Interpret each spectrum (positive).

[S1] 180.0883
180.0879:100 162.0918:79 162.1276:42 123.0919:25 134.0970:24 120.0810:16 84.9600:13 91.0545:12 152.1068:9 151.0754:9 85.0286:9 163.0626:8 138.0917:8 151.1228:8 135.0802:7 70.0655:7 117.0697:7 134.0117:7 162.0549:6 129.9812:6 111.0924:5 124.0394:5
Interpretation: Precursor loses NH3 to 163.0626. Small ions: 138.0917 C8H12NO+, 134.0970 C9H12N+, 124.0394 C6H6NO2+, 123.0919 C7H11N2+, 120.0810 C8H10N+, 111.0924 C6H11N2+, 70.0655 C4H8N+. It comes off at 9.2 min.

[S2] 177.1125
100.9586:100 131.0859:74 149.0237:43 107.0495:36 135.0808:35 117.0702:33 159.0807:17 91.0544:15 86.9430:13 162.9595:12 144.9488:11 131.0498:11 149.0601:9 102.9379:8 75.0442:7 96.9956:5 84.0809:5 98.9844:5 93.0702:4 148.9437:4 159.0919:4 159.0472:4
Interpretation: Small ions: 75.0442 C3H7O2+. It comes off at 8.9 min.

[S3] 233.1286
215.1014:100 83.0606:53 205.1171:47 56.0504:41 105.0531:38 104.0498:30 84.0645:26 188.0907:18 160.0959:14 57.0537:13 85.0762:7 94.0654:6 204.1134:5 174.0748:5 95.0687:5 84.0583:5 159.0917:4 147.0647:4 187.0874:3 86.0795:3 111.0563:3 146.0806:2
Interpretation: Ion formula probably C13H17N2O2+. This scan alone may not settle the call. Much of the strong signal is not assigned to this ion. It comes off at 8.9 min.

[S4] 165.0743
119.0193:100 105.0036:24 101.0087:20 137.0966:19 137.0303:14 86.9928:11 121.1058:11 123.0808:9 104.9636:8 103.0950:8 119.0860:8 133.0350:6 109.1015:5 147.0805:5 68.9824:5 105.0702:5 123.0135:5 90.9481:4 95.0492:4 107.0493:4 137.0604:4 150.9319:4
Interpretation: Small ions: 119.0860 C9H11+. It comes off at 8.8 min.

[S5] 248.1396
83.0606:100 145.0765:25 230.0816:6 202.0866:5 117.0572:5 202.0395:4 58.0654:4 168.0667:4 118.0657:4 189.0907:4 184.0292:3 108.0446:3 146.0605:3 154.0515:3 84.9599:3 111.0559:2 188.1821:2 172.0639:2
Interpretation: Tentative formulas, best first: C13H18N3O2+, score 0.31. Small ions: 145.0765 C9H9N2+, 83.0606 C4H7N2+. It comes off at 9.2 min.

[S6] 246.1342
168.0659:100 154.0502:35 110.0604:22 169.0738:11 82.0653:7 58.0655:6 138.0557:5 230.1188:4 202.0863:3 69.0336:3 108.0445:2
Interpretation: Small ions: 110.0604 C6H8NO+, 82.0653 C5H8N+, 58.0655 C3H8N+. It comes off at 9.0 min.

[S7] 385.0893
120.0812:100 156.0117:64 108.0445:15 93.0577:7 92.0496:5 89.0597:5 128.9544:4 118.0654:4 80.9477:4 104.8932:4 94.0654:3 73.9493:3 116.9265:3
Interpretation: Ion formula probably C16H21N2O5S2+. It comes off at 9.1 min.
Ranked candidates for C16H20N2O5S2 [M+H]+: 4-[2-[2-(4-aminophenyl)sulfonylethoxy]ethylsulfonyl]aniline, Nc1ccc(S(=O)(=O)CCOCCS(=O)(=O)c2ccc(N)cc2)cc1: 46%; other: 54%
Assigned peaks: 89.0597: C4H9O2+; 92.0496: C6H6N+; 108.0445: C6H6NO+; 118.0654: C8H8N+; 120.0812: C8H10N+; 156.0117: C6H6NO2S+

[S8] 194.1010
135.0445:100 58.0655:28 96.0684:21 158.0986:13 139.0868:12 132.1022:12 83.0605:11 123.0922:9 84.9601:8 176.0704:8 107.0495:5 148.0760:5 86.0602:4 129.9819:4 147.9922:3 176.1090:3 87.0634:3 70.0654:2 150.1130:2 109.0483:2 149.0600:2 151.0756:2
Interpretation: Small ions: 132.1022 C6H14NO2+, 83.0605 C4H7N2+, 58.0655 C3H8N+. It comes off at 8.9 min.

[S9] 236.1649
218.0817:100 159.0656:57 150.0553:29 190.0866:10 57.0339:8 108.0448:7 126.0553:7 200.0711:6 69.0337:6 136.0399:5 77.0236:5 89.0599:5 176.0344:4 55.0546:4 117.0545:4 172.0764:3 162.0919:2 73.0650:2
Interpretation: Small ions: 126.0553 C6H8NO2+, 108.0448 C6H6NO+, 69.0337 C4H5O+, 57.0339 C3H5O+. It comes off at 8.9 min.

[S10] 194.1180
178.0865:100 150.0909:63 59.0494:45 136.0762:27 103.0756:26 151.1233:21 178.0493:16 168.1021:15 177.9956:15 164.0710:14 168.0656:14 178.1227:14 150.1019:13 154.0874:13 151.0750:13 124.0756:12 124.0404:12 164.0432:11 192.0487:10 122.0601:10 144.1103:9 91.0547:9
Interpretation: C11H16NO2+; most likely C11H15NO2 as [M+H]+. No structure assigned. It comes off at 8.7 min.
Assigned peaks: 59.0494: C3H7O+; 91.0547: C7H7+; 103.0756: C5H11O2+ (loss of C6H5N); 122.0601: C7H8NO+ (loss of C4H8O); 124.0404: C6H6NO2+ (loss of C5H10); 124.0756: C7H10NO+ (loss of C4H6O); 136.0762: C8H10NO+ (loss of C3H6O); 150.0909: C9H12NO+ (loss of C2H4O); 151.0750: C9H11O2+ (loss of C2H5N); 154.0874: C8H12NO2+ (loss of C3H4); 164.0710: C9H10NO2+ (loss of C2H6); 168.1021: C9H14NO2+ (loss of C2H2); 178.0865: C10H12NO2+ (loss of CH4)

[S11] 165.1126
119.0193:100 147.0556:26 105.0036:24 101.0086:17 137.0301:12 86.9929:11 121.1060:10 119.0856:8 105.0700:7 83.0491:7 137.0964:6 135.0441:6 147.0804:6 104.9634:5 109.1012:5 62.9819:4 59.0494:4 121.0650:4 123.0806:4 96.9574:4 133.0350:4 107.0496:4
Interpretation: Ion formula probably C7H17O4+. This scan alone may not settle the call. Much of the strong signal is not assigned to this ion. It comes off at 9.3 min.

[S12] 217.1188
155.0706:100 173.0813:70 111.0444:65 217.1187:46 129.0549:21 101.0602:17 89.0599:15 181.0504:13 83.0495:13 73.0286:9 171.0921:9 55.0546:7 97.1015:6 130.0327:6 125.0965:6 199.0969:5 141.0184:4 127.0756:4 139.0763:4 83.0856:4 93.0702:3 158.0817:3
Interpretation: Small ions: 173.0813 C8H13O4+, 155.0706 C8H11O3+, 129.0549 C6H9O3+, 125.0965 C8H13O+, 111.0444 C6H7O2+, 101.0602 C5H9O2+, 97.1015 C7H13+, 89.0599 C4H9O2+, 83.0495 C5H7O+, 73.0286 C3H5O2+, 55.0546 C4H7+. It comes off at 8.7 min.

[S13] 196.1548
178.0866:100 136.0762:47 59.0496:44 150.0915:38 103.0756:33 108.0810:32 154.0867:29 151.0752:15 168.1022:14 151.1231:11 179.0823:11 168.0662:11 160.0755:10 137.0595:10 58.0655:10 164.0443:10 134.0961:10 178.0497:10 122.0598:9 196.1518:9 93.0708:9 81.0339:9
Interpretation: Ion formula probably C8H22NO4+. The call may need more than this one scan. It comes off at 8.9 min.

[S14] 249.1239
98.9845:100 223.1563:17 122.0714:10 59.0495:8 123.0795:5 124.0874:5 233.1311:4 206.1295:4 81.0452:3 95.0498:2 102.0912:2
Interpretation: Small ions: 59.0495 C3H7O+. It comes off at 9.3 min.

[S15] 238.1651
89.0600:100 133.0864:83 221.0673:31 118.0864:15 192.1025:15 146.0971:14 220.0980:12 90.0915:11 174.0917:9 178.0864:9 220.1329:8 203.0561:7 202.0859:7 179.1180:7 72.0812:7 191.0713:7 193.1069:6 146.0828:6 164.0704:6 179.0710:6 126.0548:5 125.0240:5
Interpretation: C10H24NO5+; most likely C10H23NO5 as [M+H]+. No structure assigned. This scan alone may not settle the call. It comes off at 9.2 min.
Ranked candidates for C10H23NO5 [M+H]+: 2-[2-[2-[2-(2-aminoethoxy)ethoxy]ethoxy]ethoxy]ethanol, NCCOCCOCCOCCOCCO: 6%; OCCNCCOCCOCCOCCO: 6%; other: 88%
Assigned peaks: 72.0812: C4H10N+; 89.0600: C4H9O2+; 90.0915: C4H12NO+; 118.0864: C5H12NO2+; 126.0548: C6H8NO2+; 133.0864: C6H13O3+

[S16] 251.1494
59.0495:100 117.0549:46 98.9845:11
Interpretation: C11H23O6+; most likely C11H22O6 as [M+H]+. No structure assigned. It comes off at 8.8 min.
Assigned peaks: 59.0495: C3H7O+; 117.0549: C5H9O3+

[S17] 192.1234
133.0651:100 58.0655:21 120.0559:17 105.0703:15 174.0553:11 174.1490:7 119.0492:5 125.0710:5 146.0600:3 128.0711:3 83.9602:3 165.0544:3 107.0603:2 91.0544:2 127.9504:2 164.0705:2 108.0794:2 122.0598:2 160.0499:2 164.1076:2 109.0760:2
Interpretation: Ion formula probably C8H18NO4+. The call may need more than this one scan. It comes off at 8.9 min.

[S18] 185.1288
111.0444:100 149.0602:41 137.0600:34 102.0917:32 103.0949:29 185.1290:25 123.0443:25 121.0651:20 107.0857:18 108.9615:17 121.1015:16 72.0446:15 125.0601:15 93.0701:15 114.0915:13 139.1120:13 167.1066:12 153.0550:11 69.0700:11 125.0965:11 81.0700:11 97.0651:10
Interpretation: Ion formula probably C9H17N2O2+. It comes off at 8.9 min.
Assigned peaks: 69.0700: C5H9+; 72.0446: C3H6NO+; 81.0700: C6H9+; 93.0701: C7H9+ (loss of C2H8N2O2); 97.0651: C6H9O+ (loss of C3H8N2O); 102.0917: C5H12NO+ (loss of C4H5NO); 107.0857: C8H11+ (loss of CH6N2O2); 111.0444: C6H7O2+ (loss of C3H10N2); 114.0915: C6H12NO+ (loss of C3H5NO); 121.0651: C8H9O+ (loss of CH8N2O); 125.0601: C7H9O2+ (loss of C2H8N2); 125.0965: C8H13O+ (loss of CH4N2O); 185.1290: C9H17N2O2+ (precursor)

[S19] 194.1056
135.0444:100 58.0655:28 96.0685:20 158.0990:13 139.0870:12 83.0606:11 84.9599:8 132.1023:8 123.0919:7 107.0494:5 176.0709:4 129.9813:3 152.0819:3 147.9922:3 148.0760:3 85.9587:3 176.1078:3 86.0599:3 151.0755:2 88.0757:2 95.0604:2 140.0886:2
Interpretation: Small ions: 139.0870 C7H11N2O+, 123.0919 C7H11N2+, 83.0606 C4H7N2+, 58.0655 C3H8N+. It comes off at 9.0 min.

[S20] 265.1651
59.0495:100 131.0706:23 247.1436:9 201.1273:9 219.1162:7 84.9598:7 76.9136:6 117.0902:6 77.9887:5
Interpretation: C12H25O6+; most likely C12H24O6 as [M+H]+. No structure assigned. This scan alone may not settle the call. It comes off at 9.1 min.
Ranked candidates for C12H24O6 [M+H]+: 18-Crown-6, C1COCCOCCOCCOCCOCCO1: 12%; other: 88%
Assigned peaks: 59.0495: C3H7O+; 131.0706: C6H11O3+

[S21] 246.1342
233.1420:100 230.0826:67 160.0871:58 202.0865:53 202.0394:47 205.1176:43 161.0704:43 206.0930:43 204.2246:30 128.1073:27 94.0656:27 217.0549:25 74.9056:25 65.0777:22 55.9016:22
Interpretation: Small ions: 160.0871 C9H10N3+, 128.1073 C7H14NO+, 94.0656 C6H8N+. It comes off at 8.6 min.

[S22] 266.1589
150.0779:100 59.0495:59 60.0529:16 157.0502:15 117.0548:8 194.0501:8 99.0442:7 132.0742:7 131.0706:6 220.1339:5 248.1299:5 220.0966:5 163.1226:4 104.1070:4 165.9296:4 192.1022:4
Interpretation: Small ions: 131.0706 C6H11O3+, 117.0548 C5H9O3+, 59.0495 C3H7O+. It comes off at 8.9 min.

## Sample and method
MS platform: Q Exactive
Preparation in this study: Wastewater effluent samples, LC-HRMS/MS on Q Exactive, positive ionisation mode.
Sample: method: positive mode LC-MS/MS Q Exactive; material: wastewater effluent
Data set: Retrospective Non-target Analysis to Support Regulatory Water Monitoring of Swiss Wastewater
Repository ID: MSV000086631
